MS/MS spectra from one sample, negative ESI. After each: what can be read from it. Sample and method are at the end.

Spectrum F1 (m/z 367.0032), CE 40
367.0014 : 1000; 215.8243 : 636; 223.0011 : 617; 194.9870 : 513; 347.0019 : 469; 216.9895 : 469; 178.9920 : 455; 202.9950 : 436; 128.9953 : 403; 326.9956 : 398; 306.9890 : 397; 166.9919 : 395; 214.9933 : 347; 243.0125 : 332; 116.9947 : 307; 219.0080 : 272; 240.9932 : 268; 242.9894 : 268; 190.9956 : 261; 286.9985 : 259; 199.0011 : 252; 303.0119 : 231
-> Reads as metal adduct ion. Estimated probability 0.60. The spectrum may be mixed. Eluted at 5.9 min.

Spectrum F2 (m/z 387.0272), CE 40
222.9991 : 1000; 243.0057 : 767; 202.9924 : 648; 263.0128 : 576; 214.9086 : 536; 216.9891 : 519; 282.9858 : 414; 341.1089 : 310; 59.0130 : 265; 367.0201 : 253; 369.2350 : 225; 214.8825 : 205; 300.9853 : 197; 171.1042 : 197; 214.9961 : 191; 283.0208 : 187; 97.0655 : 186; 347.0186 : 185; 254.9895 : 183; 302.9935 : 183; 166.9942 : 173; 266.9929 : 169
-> Reads as metal adduct ion. Estimated probability 0.56. The spectrum may be mixed. Eluted at 5.9 min.

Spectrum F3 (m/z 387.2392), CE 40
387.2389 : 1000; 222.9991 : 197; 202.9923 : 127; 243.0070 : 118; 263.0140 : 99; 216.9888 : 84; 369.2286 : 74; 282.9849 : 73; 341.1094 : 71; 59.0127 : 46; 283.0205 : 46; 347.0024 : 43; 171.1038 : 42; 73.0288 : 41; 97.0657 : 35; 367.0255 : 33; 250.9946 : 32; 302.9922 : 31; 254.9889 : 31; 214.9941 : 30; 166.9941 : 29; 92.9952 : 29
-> Not annotated. The spectrum may be mixed. Eluted at 5.9 min.

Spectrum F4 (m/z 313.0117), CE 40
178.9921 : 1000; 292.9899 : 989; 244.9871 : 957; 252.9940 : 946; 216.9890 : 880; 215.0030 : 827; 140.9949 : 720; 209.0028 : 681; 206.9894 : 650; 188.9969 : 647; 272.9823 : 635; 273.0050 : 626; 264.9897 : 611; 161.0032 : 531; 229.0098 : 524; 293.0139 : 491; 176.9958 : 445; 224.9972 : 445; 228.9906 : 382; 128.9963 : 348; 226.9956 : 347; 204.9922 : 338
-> Reads as metal adduct ion. Estimated probability 0.51. The spectrum may be mixed. Eluted at 5.9 min.

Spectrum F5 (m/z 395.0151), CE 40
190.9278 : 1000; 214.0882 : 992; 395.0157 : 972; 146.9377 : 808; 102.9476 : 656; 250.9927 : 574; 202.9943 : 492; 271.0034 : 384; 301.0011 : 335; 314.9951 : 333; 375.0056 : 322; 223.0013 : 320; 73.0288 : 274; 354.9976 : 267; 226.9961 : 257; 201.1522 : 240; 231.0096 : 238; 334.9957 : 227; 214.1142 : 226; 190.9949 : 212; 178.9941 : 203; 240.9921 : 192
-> Losses from the precursor: HF to 375.0056. The spectrum may be mixed. Eluted at 5.9 min.

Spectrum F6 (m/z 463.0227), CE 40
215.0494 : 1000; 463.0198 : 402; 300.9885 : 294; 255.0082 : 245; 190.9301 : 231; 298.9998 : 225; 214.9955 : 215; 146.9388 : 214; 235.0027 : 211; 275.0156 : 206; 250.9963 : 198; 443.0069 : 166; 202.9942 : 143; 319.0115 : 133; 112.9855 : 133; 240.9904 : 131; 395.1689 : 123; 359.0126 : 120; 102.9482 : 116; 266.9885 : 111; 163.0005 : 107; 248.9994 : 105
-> Unassigned. The spectrum may be mixed. Eluted at 5.9 min.

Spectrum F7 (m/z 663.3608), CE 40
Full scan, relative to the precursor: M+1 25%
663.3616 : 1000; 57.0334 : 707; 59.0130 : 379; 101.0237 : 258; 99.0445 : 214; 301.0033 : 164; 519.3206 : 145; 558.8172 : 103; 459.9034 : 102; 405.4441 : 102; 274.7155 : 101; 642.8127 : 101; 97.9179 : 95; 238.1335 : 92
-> Not annotated. Eluted at 5.9 min.

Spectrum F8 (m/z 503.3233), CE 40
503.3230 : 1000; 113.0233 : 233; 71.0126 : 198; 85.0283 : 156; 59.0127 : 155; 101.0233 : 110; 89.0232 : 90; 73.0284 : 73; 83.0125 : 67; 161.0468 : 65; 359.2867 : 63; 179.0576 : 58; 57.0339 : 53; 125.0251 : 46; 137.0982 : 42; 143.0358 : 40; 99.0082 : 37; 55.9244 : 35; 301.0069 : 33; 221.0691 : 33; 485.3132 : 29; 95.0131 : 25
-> No annotation. The spectrum may be mixed. Eluted at 5.9 min.

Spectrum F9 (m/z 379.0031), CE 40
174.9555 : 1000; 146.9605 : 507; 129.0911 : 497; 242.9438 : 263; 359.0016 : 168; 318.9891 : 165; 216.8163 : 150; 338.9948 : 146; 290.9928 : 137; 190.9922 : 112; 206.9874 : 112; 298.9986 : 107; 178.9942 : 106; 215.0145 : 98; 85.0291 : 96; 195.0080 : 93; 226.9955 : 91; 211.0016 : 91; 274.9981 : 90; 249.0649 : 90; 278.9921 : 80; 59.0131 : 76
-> No confident match or formula. The spectrum may be mixed. Eluted at 5.9 min.

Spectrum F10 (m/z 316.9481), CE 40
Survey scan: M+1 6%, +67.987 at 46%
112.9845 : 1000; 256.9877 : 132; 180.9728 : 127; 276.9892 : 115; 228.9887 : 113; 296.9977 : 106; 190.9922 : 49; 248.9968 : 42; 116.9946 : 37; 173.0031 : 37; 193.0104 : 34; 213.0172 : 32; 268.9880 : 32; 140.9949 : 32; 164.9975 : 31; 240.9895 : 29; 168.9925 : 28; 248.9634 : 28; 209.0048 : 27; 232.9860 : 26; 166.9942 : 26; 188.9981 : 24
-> Reads as salt cluster ion (C5HO6F6Na2-). Estimated probability 0.86. Eluted at 5.9 min.

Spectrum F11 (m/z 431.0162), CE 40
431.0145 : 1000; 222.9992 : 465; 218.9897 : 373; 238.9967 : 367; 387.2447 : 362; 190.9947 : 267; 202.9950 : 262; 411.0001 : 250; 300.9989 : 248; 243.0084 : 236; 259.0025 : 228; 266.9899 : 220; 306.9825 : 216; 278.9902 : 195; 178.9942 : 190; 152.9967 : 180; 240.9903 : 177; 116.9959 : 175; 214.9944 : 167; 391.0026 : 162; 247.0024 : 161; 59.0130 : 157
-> Tentative formulas, best first: C13H13N4O9P2-, score 0.30. The spectrum may be mixed. Eluted at 5.9 min.

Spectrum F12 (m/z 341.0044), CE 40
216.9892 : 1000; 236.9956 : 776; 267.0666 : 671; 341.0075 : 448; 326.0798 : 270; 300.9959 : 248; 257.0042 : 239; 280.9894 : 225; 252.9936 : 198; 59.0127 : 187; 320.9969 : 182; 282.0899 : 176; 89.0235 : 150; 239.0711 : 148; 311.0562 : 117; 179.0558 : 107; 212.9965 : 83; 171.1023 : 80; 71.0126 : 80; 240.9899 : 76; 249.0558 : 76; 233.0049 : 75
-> No annotation. The spectrum may be mixed. Eluted at 5.9 min.

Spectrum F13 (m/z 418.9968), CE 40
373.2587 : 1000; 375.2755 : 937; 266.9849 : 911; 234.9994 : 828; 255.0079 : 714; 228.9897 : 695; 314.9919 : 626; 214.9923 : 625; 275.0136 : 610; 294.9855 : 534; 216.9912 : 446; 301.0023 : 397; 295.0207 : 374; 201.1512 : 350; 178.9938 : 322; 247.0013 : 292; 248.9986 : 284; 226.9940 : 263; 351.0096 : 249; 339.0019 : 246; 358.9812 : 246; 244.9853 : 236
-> Reads as metal adduct ion. Estimated probability 0.58. The spectrum may be mixed. Eluted at 5.9 min.

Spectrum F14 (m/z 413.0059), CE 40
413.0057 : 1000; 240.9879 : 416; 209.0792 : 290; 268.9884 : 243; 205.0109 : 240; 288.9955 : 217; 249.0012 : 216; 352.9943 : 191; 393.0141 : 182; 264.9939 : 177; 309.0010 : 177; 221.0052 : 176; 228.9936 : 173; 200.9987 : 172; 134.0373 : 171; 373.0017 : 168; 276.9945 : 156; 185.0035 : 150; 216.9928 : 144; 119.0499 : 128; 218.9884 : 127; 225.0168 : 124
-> Reads as metal adduct ion. Estimated probability 0.52. The spectrum may be mixed. Eluted at 5.9 min.

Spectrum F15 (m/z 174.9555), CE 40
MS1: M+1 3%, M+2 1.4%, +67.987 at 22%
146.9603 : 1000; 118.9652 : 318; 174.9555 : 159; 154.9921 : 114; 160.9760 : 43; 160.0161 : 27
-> Reads as inorganic or metal-containing ion. A better scan would help confirm this. Estimated probability 0.66. Eluted at 5.9 min.

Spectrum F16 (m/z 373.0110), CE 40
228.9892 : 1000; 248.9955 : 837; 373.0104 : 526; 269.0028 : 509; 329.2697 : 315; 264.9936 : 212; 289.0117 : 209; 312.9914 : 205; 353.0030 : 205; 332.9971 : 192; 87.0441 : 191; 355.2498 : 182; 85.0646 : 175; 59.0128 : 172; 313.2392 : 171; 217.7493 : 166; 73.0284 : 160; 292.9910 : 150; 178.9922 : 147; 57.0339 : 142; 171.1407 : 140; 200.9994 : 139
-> Unknown. The spectrum may be mixed. Eluted at 5.9 min.

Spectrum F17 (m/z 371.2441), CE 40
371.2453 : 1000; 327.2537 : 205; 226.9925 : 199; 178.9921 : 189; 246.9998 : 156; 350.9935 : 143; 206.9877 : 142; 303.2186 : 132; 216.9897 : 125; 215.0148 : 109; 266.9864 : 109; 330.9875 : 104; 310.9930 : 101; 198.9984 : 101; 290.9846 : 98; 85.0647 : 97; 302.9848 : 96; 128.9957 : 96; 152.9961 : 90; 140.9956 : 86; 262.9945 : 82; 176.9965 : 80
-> No annotation. The spectrum may be mixed. Eluted at 5.9 min.

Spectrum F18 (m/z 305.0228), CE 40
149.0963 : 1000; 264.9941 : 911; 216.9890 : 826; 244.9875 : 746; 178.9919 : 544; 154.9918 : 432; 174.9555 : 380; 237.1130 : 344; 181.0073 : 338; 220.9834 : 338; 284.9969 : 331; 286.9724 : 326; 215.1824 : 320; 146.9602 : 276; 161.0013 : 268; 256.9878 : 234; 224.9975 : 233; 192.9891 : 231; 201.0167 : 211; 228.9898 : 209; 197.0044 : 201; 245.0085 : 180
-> Ion formula probably C15H10ClO5-. Another ion of the same compound would help confirm this. Some main peaks are unassigned, so the spectrum may be mixed. The spectrum may be mixed. Eluted at 5.9 min.

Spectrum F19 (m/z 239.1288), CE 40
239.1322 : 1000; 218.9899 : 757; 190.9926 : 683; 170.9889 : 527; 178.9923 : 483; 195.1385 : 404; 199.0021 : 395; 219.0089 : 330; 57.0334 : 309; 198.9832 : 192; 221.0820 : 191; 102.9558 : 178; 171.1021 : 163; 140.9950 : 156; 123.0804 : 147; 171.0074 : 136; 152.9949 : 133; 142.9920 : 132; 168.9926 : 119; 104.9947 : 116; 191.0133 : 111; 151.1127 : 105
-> Losses from the precursor: CO2 to 195.1385. The spectrum may be mixed. Eluted at 6.0 min.

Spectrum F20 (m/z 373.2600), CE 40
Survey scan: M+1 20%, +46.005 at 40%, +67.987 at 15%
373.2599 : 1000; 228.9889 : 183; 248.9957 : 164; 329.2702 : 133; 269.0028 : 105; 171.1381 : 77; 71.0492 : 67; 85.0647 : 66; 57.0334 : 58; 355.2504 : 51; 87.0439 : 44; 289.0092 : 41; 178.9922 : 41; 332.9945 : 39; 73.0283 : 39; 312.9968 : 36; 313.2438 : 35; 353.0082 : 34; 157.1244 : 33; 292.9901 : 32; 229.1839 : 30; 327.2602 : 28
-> No annotation. Eluted at 6.0 min.

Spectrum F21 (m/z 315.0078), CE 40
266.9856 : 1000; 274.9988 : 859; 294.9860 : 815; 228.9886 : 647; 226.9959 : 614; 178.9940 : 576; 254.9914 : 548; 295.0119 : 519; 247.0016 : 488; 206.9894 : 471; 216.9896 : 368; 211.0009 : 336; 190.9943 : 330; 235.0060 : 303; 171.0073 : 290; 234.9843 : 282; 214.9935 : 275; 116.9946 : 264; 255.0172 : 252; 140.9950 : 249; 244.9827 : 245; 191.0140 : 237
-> Reads as cobalt adduct ion (CoC7H16N2O6S-). Estimated probability 0.58. The spectrum may be mixed. Eluted at 6.0 min.

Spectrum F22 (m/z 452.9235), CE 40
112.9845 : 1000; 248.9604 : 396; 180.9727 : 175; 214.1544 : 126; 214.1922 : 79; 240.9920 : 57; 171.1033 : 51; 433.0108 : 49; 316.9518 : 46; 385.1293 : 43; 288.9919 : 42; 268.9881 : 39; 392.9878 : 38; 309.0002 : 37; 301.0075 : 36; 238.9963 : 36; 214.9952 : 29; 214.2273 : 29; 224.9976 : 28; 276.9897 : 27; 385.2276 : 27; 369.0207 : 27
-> Reads as salt cluster ion (C7H7O14Na6-). Estimated probability 0.91. The spectrum may be mixed. Eluted at 6.0 min.

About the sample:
Sample origin: Triticum aestivum
Mass spectrometer: Thermo Q Exactive HF-X Orbitrap
Sample metadata: strain: Zhengmai 7698; extract: 80% methanol; material: grain; method: negative polarity, C18; sample source: wheat grains; chromatography: Reversed phase; Thermo Hypersil GOLD C18 (100 x 2.1mm, 1.9um)
Title: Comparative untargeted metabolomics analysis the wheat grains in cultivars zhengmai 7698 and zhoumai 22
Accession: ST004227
